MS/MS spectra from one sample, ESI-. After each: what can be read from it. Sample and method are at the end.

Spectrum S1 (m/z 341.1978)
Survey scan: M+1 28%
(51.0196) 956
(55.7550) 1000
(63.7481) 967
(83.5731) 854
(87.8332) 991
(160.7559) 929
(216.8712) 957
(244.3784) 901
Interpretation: Ion formula probably C18H29O6-. This scan alone may not settle the call. Some main peaks are unassigned, so the spectrum may be mixed. Eluted at 4.0 min. CE 30.

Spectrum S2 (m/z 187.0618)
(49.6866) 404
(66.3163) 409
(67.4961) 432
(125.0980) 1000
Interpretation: The ion is C8H11O5-. This scan alone may not settle the call. Some main peaks are unassigned, so the spectrum may be mixed. Eluted at 4.0 min. CE 30.

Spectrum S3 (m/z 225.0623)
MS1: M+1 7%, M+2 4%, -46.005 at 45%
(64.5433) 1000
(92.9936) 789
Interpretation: The ion is C7H13O8-. This scan alone may not settle the call. Some main peaks are unassigned, so the spectrum may be mixed. Eluted at 4.0 min. CE 30.

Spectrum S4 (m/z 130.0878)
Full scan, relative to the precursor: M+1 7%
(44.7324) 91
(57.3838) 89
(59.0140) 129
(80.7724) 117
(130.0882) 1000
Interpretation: The ion is C6H12NO2-. This scan alone may not settle the call. Eluted at 4.0 min. CE 30.

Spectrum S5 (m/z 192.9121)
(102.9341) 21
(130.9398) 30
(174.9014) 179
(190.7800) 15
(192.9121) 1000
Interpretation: Likely inorganic or metal-containing ion. Estimated probability 0.80. Eluted at 4.1 min. CE 30.

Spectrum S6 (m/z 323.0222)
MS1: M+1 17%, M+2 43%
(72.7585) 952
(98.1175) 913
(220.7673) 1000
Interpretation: Likely inorganic or metal-containing ion. This scan alone may not settle the call. Estimated probability 0.78. Eluted at 4.1 min. CE 30.

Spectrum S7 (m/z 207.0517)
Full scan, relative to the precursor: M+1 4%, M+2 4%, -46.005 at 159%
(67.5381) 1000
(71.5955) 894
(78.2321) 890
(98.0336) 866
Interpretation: The ion is C7H11O7-. This scan alone may not settle the call. Some main peaks are unassigned, so the spectrum may be mixed. Eluted at 4.0 min. CE 30.

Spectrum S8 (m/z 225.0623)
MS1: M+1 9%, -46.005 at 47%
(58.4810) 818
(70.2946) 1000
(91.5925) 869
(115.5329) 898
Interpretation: The ion is C7H13O8-. This scan alone may not settle the call. Some main peaks are unassigned, so the spectrum may be mixed. Eluted at 3.9 min. CE 30.

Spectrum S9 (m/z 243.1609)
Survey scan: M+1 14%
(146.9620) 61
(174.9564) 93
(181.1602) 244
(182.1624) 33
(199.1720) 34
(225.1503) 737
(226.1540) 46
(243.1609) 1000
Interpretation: Likely Brassylic acid, O=C(O)CCCCCCCCCCCC(=O)O or a close isomer (C13H24O4, [M-H]-). Class: Fatty Acyls. Estimated probability 0.85. Eluted at 4.0 min. CE 30.
Structure candidates for C13H24O4 [M-H]-, most likely first: Brassylic acid, O=C(O)CCCCCCCCCCCC(=O)O 0.85; something else 0.15
Peak assignments: m/z 243.1609 C13H23O4- precursor; m/z 225.1503 C13H21O3- (loss of H2O); m/z 181.1602 C12H21O- (loss of CH2O3)

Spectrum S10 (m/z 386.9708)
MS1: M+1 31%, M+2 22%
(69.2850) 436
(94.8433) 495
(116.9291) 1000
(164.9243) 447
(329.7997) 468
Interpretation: Likely inorganic or metal-containing ion. This scan alone may not settle the call. Estimated probability 0.78. Eluted at 4.0 min. CE 30.

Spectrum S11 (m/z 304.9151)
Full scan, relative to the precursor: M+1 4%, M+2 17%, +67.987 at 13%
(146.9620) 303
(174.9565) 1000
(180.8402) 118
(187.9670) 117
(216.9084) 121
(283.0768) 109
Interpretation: Likely inorganic or metal-containing ion. Estimated probability 0.65. Eluted at 4.0 min. CE 30.

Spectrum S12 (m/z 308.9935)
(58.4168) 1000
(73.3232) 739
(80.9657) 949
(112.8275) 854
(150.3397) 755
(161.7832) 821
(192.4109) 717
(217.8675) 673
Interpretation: Likely inorganic or metal-containing ion. This scan alone may not settle the call. Estimated probability 0.78. Eluted at 4.0 min. CE 30.

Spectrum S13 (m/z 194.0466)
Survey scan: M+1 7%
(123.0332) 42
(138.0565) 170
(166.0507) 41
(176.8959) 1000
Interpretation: The ion is C9H8NO4-. May be an in-source fragment. Some main peaks are unassigned, so the spectrum may be mixed. Eluted at 3.9 min. CE 30.

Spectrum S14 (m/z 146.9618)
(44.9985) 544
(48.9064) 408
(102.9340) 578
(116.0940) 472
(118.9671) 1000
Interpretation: Likely inorganic or metal-containing ion. Estimated probability 0.65. Eluted at 3.9 min. CE 30.

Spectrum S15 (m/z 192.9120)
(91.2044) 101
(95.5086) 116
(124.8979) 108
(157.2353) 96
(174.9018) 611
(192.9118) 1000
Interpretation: Likely inorganic or metal-containing ion. This scan alone may not settle the call. Estimated probability 0.78. Eluted at 4.0 min. CE 30.

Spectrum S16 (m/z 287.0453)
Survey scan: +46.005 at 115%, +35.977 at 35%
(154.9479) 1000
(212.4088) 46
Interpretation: Likely inorganic or metal-containing ion. This scan alone may not settle the call. Estimated probability 0.78. Eluted at 4.0 min. CE 30.

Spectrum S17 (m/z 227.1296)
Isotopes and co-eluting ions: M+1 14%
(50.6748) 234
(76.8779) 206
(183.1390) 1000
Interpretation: Ion C12H19O4-, likely [M-H]- of C12H20O4; structure open. This scan alone may not settle the call. Estimated probability 0.79. Eluted at 4.1 min. CE 30.
Peak assignments: m/z 183.1390 C11H19O2- (loss of CO2)

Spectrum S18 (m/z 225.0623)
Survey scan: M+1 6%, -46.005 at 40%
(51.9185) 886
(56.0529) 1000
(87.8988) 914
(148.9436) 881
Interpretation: Ion formula probably C7H13O8-. Some main peaks are unassigned, so the spectrum may be mixed. Eluted at 4.1 min. CE 30.

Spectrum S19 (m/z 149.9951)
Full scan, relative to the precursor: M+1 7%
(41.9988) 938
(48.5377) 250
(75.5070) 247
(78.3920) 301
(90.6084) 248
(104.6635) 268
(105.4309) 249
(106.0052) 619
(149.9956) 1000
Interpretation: Ion C5N3O3-, likely [M-H]- of C5HN3O3; structure open. Eluted at 4.0 min. CE 30.

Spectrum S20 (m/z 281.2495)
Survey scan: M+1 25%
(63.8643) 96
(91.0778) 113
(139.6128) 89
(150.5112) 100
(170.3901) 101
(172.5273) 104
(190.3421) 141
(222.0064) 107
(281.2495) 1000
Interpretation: The ion is C18H33O2-. This scan alone may not settle the call. Eluted at 4.0 min. CE 30.

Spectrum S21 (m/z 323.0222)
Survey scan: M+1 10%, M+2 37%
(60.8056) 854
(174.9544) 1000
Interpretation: Likely inorganic or metal-containing ion. This scan alone may not settle the call. Estimated probability 0.78. Eluted at 4.0 min. CE 30.

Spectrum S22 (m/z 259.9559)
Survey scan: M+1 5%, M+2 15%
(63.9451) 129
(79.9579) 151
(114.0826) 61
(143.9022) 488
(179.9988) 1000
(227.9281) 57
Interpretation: Likely inorganic or metal-containing ion. Estimated probability 0.80. Eluted at 4.0 min. CE 30.

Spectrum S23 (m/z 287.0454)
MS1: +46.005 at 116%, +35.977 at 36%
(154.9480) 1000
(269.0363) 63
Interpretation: Likely inorganic or metal-containing ion. Estimated probability 0.80. Eluted at 4.1 min. CE 30.

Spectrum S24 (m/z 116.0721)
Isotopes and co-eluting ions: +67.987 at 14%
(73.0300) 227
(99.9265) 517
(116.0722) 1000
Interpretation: The ion is C5H10NO2-. This scan alone may not settle the call. Eluted at 4.1 min. CE 30.

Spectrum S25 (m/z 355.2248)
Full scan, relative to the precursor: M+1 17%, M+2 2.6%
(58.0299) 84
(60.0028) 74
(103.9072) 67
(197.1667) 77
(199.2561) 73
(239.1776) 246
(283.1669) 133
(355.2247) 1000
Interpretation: Ion formula probably C18H31N2O5-. Estimated probability 0.51. Eluted at 4.0 min. CE 30.
Structure candidates for C18H32N2O5 [M-H]-, most likely first: CCCCCCCC1N(CCOCCC(=O)O)C=CN1CCC(=O)O 0.12; something else 0.88
Peak assignments: m/z 355.2247 C18H31N2O5- precursor; m/z 283.1669 C14H23N2O4- (loss of C4H8O); m/z 239.1776 C13H23N2O2-; m/z 197.1667 C11H21N2O-; m/z 58.0299 C2H4NO-

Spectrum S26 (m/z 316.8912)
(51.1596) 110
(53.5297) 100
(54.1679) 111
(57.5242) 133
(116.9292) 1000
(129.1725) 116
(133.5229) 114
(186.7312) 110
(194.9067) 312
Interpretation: Likely inorganic or metal-containing ion. This scan alone may not settle the call. Estimated probability 0.78. Eluted at 4.1 min. CE 30.

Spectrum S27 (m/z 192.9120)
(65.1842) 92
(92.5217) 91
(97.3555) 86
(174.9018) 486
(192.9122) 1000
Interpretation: Likely inorganic or metal-containing ion. This scan alone may not settle the call. Estimated probability 0.78. Eluted at 4.0 min. CE 30.

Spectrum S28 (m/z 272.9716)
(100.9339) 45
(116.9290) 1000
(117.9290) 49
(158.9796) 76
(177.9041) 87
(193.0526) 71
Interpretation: Likely inorganic or metal-containing ion. Estimated probability 0.80. The spectrum may be mixed. Eluted at 4.0 min. CE 30.

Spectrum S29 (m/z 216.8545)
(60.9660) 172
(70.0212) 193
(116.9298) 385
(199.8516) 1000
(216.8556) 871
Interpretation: Likely inorganic or metal-containing ion. Estimated probability 0.65. Eluted at 4.0 min. CE 30.

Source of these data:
MS platform: Thermo Orbitrap Exploris 120
Material: sterilized milk culture
Method: negative ion mode
Strain: isolate DR1
Treatment: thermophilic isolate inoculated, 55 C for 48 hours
Group: thermophile
Sample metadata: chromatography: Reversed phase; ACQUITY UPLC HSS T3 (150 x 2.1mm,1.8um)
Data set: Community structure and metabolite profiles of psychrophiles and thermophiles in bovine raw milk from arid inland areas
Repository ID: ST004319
